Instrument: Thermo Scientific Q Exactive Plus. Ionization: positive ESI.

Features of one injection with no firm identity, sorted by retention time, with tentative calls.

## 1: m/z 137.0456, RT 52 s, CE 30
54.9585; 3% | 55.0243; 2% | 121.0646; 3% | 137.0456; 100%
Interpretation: Ion formula probably C5H5N4O+.

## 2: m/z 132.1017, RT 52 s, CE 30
57.1944; 3% | 69.0703; 10% C5H9+ loss of CH5NO2 | 76.1634; 3% | 84.6502; 3% |
86.0964; 100% C5H12N+ loss of CH2O2 | 124.9726; 4% | 126.4026; 3%
Interpretation: C6H14NO2+; most likely C6H13NO2 as [M+H]+. No structure assigned. Class: Carboxylic acids and derivatives. Confidence 0.77.
Candidates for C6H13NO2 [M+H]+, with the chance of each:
Isoleucine, CCC(C)C(N)C(=O)O: 0.30
Leucine, CC(C)CC(N)C(=O)O: 0.12
Norleucine, CCCCC(N)C(=O)O: 0.04
other: 0.54

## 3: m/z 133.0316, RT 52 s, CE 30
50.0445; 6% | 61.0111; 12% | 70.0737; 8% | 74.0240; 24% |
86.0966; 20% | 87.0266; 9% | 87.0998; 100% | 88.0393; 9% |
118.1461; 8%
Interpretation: No confident formula. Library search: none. The spectrum may be mixed.

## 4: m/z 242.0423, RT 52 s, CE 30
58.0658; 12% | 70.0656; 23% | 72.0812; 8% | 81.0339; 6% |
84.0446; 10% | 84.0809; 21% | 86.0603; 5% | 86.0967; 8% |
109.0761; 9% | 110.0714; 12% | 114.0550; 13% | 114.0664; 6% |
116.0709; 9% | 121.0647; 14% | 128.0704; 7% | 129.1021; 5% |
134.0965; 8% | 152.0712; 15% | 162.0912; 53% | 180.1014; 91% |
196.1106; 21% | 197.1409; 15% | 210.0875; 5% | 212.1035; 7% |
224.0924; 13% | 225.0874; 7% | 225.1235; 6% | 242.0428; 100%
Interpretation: Composition C8H13KNO5+; not identified further. Another ion of the same compound would help confirm this.

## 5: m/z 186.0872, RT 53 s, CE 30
60.0449; 3% C2H6NO+ | 68.0500; 4% C4H6N+ | 70.0656; 7% C4H8N+ | 72.0448; 4% C3H6NO+ |
84.0445; 28% C4H6NO+ | 87.0553; 9% C3H7N2O+ loss of C4H5NO2 | 88.0216; 4% | 96.0443; 9% C5H6NO+ loss of C2H6N2O2 |
97.0283; 3% C5H5O2+ loss of C2H7N3O | 98.0600; 7% C5H8NO+ loss of C2H4N2O2 | 109.0284; 3% C6H5O2+ loss of CH7N3O | 112.0756; 4% C6H10NO+ loss of CH2N2O2 |
114.0550; 17% C5H8NO2+ loss of C2H4N2O | 114.0662; 15% C4H8N3O+ loss of C3H4O2 | 115.0501; 9% C4H7N2O2+ loss of C3H5NO | 116.0705; 22% C5H10NO2+ loss of C2H2N2O |
126.0550; 17% C6H8NO2+ loss of CH4N2O | 126.0661; 7% C5H8N3O+ loss of C2H4O2 | 130.0497; 15% C5H8NO3+ loss of C2H4N2 | 138.0549; 40% |
140.0706; 13% | 140.0818; 14% C6H10N3O+ loss of CH2O2 | 142.0499; 17% C6H8NO3+ loss of CH4N2 | 144.0655; 20% C6H10NO3+ loss of CH2N2 |
158.0924; 7% C6H12N3O2+ loss of CO | 168.0652; 5% | 168.0770; 8% C7H10N3O2+ loss of H2O | 186.0874; 100% precursor
Interpretation: Composition C7H12N3O3+; not identified further. Confidence 0.95.

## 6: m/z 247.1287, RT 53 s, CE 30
55.0549; 4% C4H7+ | 56.0501; 4% C3H6N+ | 70.0656; 26% C4H8N+ | 72.0812; 100% C4H10N+ |
84.0446; 52% C4H6NO+ | 84.0810; 15% C5H10N+ | 85.0286; 4% C4H5O2+ | 86.0965; 46% C5H12N+ |
88.0391; 3% | 102.0548; 13% C4H8NO2+ | 104.0529; 9% | 115.0866; 3% |
116.0706; 25% C5H10NO2+ | 118.0861; 56% C5H12NO2+ | 130.0498; 9% C5H8NO3+ | 130.0861; 4% C6H12NO2+ |
132.0765; 9% | 133.0973; 3% | 148.0606; 9% C5H10NO4+ loss of C5H9NO | 175.0433; 6% |
183.1127; 65% C9H15N2O2+ loss of CH2O2 + H2O | 184.0967; 11% C9H14NO3+ loss of CH5NO2 | 188.0915; 3% | 201.1233; 3% |
202.0707; 6% C8H12NO5+ loss of C2H7N | 211.1080; 6% C10H15N2O3+ loss of 2 H2O | 229.1182; 39% C10H17N2O4+ loss of H2O | 230.1016; 9% C10H16NO5+ loss of NH3
Interpretation: Tentatively H-glu-val-oh, CC(C)C(NC(=O)C(N)CCC(=O)O)C(=O)O or a related isomer (C10H18N2O5, [M+H]+). Class: Carboxylic acids and derivatives. Confidence 0.62.
Candidates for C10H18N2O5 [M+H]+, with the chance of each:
H-glu-val-oh, CC(C)C(NC(=O)C(N)CCC(=O)O)C(=O)O: 0.62
gamma-glutamylvaline, CC(C)C(NC(=O)CCC(N)C(=O)O)C(=O)O: 0.04
other: 0.34

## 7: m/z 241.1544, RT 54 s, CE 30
58.0657; 4% C3H8N+ | 70.0656; 3% C4H8N+ | 72.0810; 1% C4H10N+ | 74.0240; 1% C2H4NO2+ |
84.0446; 2% C4H6NO+ | 84.0809; 4% C5H10N+ | 97.0284; 1% C5H5O2+ | 109.0760; 2% C6H9N2+ |
110.0711; 1% | 114.0659; 1% | 116.0704; 1% C5H10NO2+ | 120.0114; 1% |
126.0546; 1% C6H8NO2+ | 126.1023; 1% | 128.1067; 2% C7H14NO+ | 144.1020; 1% C7H14NO2+ loss of C5H7NO |
151.9833; 1% | 153.0659; 1% C7H9N2O2+ loss of C5H12O | 162.0913; 1% C10H12NO+ loss of C2H9NO2 | 170.0926; 1% |
178.0974; 1% | 180.1012; 2% C10H14NO2+ loss of C2H7NO | 196.0956; 3% | 241.1543; 100% precursor
Interpretation: Ion formula probably C12H21N2O3+. Confidence 0.70.
Candidates, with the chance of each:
N,N-dimethyl-prolyl-proline, C[N+]1(C)CCCC1C(=O)N1CCCC1C(=O)O as [M]+: 0.26
CN1CCCC(C(=O)N2CCCC2C(=O)O)C1 as [M+H]+: 0.05
2-(7-aminoheptanoylamino)pent-4-ynoic acid, C#CCC(NC(=O)CCCCCCN)C(=O)O as [M+H]+: 0.03
other: 0.66

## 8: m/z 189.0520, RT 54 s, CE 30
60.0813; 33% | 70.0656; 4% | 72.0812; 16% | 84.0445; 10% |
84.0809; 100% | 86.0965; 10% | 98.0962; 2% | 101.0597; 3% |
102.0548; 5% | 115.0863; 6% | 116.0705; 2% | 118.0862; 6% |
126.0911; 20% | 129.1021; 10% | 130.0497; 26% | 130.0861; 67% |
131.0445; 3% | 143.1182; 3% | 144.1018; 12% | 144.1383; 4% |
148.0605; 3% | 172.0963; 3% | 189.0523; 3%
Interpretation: Low-mass fragments fit 130.0497 C5H8NO3+, 84.0809 C5H10N+, 84.0445 C4H6NO+, 72.0812 C4H10N+. Often a marker: 84.0809 (lysine or pipecolate immonium); isomers are possible. No confident formula. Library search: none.

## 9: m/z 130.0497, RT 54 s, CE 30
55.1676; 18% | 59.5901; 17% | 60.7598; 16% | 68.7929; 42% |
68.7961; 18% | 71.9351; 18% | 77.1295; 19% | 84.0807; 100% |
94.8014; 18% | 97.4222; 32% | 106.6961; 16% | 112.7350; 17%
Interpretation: Ion formula probably C5H8NO3+. This scan alone may not settle the call. Some main peaks are unassigned, so the spectrum may be mixed. The spectrum may be mixed.

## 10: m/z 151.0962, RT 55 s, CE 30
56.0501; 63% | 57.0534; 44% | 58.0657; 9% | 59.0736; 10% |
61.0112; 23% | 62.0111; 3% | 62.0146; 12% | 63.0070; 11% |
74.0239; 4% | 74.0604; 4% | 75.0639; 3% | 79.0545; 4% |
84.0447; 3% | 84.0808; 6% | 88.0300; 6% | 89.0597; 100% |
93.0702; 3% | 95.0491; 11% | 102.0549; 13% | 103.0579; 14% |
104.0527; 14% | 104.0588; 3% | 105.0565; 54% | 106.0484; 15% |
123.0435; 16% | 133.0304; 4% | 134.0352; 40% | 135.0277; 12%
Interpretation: [M+H]+ of C6H14O4; best candidate, uncertain: Triethylene glycol, OCCOCCOCCO. Some main peaks are unassigned, so the spectrum may be mixed.

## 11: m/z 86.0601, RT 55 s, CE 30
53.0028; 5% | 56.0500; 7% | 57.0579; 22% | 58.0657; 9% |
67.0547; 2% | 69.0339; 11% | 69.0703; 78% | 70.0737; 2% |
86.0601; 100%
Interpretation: Composition C4H8NO+; not identified further. Possibly formed in the source. The spectrum may be mixed.

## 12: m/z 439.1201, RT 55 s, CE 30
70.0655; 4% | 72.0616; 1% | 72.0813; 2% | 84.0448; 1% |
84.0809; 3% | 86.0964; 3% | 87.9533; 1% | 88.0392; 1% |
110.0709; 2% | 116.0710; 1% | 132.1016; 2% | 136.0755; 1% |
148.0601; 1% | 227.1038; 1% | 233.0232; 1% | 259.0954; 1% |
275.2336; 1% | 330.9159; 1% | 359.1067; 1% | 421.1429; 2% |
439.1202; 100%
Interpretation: Low-mass fragments fit 136.0755 C8H10NO+, 132.1016 C6H14NO2+, 116.0710 C5H10NO2+, 110.0709 C5H8N3+, 88.0392 C3H6NO2+, 86.0964 C5H12N+, 84.0809 C5H10N+, 84.0448 C4H6NO+, 72.0813 C4H10N+, 70.0655 C4H8N+. Often a marker: 136.0755 (tyrosine immonium), 110.0709 (histidine immonium), 86.0964 (leucine or isoleucine immonium); isomers are possible. Tentative formulas, best first: C16H19N6O9+ 0.45. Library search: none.

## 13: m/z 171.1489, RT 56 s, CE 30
55.0548; 6% C4H7+ | 57.0706; 3% | 68.0499; 2% | 69.0704; 16% C5H9+ |
70.0655; 6% C4H8N+ | 72.0448; 67% C3H6NO+ loss of C6H13N | 72.0812; 6% C4H10N+ loss of C5H9NO | 83.0857; 21% C6H11+ loss of C3H8N2O |
84.0448; 9% C4H6NO+ loss of C5H13N | 84.0809; 7% C5H10N+ loss of C4H9NO | 86.0603; 3% | 86.0966; 9% C5H12N+ loss of C4H7NO |
89.0710; 86% C3H9N2O+ loss of C6H10 | 96.0681; 25% | 97.0285; 2% | 97.0645; 2% |
97.0763; 3% | 98.0601; 4% C5H8NO+ loss of C4H11N | 112.1121; 7% C7H14N+ loss of C2H5NO | 125.0709; 42% |
125.1324; 3% | 126.0551; 12% | 126.0910; 14% C7H12NO+ loss of C2H7N | 130.0497; 13% |
130.0863; 2% | 154.0499; 2% | 154.0860; 2% | 171.1491; 100% precursor
Interpretation: C9H19N2O+; most likely C9H18N2O as [M+H]+. No structure assigned. Confidence 0.82.
Candidates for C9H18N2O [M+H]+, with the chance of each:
3-Cyclohexyl-1,1-dimethylurea, CN(C)C(=O)NC1CCCCC1: 0.25
other: 0.75

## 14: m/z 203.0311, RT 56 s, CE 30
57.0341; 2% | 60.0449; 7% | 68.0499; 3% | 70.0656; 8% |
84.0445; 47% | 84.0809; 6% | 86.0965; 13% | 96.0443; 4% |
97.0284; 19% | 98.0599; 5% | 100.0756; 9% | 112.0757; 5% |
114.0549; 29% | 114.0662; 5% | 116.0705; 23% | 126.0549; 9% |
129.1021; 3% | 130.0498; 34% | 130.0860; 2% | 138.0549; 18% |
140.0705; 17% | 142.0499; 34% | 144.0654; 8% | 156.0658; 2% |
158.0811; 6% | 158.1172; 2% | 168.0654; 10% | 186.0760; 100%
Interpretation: Low-mass fragments fit 126.0549 C6H8NO2+, 114.0662 C4H8N3O+, 114.0549 C5H8NO2+, 98.0599 C5H8NO+, 97.0284 C5H5O2+, 84.0445 C4H6NO+, 60.0449 C2H6NO+. Often a marker: 84.0445 (glutamate or glutamine fragment); isomers are possible. No confident formula. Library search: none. The spectrum may be mixed.

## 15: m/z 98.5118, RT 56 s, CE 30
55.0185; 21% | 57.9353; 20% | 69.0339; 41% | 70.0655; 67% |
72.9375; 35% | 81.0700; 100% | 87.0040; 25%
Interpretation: No confident formula. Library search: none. The spectrum may be mixed.

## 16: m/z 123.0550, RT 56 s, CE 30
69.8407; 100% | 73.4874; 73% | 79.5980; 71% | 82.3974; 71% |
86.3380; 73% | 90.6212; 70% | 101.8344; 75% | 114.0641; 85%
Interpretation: Ion formula probably C6H7N2O+. This scan alone may not settle the call. Some main peaks are unassigned, so the spectrum may be mixed. The spectrum may be mixed.

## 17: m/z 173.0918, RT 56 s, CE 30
55.9350; 4% | 70.0655; 30% C4H8N+ | 72.0448; 4% | 72.0811; 11% C4H10N+ |
82.0653; 3% | 84.0810; 4% | 85.0397; 4% C3H5N2O+ loss of C4H8O2 | 86.0965; 28% C5H12N+ loss of C2HNO3 |
100.0389; 3% | 100.0754; 3% | 105.9347; 6% | 113.1072; 7% |
114.0548; 4% | 114.0912; 48% C6H12NO+ loss of CHNO2 | 116.0704; 100% C5H10NO2+ loss of C2H3NO | 123.9451; 6% |
127.0496; 2% | 127.0862; 6% C6H11N2O+ loss of CH2O2 | 128.0533; 6% | 128.0704; 24% C6H10NO2+ loss of CH3NO |
128.9504; 11% | 131.0449; 3% | 131.1177; 19% | 132.0810; 4% |
146.9612; 12% | 156.1132; 7% | 156.1381; 10% | 173.0920; 15% precursor
Interpretation: Likely Glycyl-L-proline, NCC(=O)N1CCCC1C(=O)O or a close isomer (C7H12N2O3, [M+H]+). Class: Carboxylic acids and derivatives. Confidence 0.82. The spectrum may be mixed.
Candidates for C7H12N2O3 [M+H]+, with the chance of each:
Glycyl-L-proline, NCC(=O)N1CCCC1C(=O)O: 0.82
other: 0.18

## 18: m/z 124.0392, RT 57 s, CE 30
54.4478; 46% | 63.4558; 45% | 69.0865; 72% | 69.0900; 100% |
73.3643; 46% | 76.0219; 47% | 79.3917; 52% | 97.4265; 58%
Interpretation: Ion formula probably C6H6NO2+. Some main peaks are unassigned, so the spectrum may be mixed.

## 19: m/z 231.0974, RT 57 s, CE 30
60.0815; 6% C3H10N+ | 70.0656; 55% C4H8N+ | 72.0813; 5% C4H10N+ | 84.0446; 11% C4H6NO+ |
84.0808; 11% C5H10N+ | 86.0968; 7% C5H12N+ | 88.0393; 33% C3H6NO2+ | 100.0759; 7% C5H10NO+ |
102.0551; 5% C4H8NO2+ | 114.0661; 41% | 115.0869; 6% C5H11N2O+ | 116.0705; 100% C5H10NO2+ |
120.0658; 6% C4H10NO3+ | 125.0714; 7% C6H9N2O+ | 142.0864; 5% C7H12NO2+ loss of C2H3NO3 | 144.0912; 8% |
158.0936; 5% | 168.0649; 8% C8H10NO3+ loss of CH5NO2 | 171.0761; 27% C7H11N2O3+ loss of C2H4O2 | 172.0969; 9% C8H14NO3+ loss of CHNO2 |
174.1275; 9% | 175.1197; 5% | 185.0910; 8% C8H13N2O3+ loss of CH2O2 | 186.0757; 11% C8H12NO4+ loss of CH3NO |
196.0602; 58% C9H10NO4+ loss of H2O + NH3 | 213.0862; 15% C9H13N2O4+ loss of H2O | 214.0706; 10% C9H12NO5+ loss of NH3 | 231.0983; 17% precursor
Interpretation: Tentatively Aspartyl-proline, NC(CC(=O)O)C(=O)N1CCCC1C(=O)O or a related isomer (C9H14N2O5, [M+H]+). Class: Carboxylic acids and derivatives. Confidence 0.64. The spectrum may be mixed.
Candidates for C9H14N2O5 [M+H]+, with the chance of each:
Aspartyl-proline, NC(CC(=O)O)C(=O)N1CCCC1C(=O)O: 0.64
other: 0.36
